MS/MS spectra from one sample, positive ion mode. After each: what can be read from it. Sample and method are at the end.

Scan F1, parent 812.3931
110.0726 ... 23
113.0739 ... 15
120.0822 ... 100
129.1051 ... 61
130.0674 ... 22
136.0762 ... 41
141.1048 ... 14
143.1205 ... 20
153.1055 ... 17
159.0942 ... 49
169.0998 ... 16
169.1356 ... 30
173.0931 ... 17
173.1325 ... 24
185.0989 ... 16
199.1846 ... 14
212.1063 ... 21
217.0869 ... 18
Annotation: Small ions: 173.1325 C13H17+, 136.0762 C8H10NO+. Formula: undetermined. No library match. tR 6.7 min.

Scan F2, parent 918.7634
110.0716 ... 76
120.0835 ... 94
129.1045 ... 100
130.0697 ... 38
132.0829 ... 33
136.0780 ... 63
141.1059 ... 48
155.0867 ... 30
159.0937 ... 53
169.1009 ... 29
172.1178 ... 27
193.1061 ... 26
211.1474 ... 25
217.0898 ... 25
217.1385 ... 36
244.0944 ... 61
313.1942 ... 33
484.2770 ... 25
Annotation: Small ions: 172.1178 C6H14N5O+, 169.1009 C13H13+. Formula: undetermined. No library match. tR 6.7 min.

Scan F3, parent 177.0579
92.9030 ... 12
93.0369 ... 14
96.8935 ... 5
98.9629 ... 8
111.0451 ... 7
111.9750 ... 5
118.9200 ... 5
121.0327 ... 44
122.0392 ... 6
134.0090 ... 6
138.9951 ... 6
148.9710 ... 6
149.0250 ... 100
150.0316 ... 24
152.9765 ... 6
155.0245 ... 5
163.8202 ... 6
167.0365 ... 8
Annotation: Formula candidates: C7H13O3S+ 0.39. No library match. tR 6.8 min.

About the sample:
Organism or sample type: Homo sapiens
MS platform: maXis
Material: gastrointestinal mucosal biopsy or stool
Method: aqueous extract, maXis
Dataset: Human dataset
MassIVE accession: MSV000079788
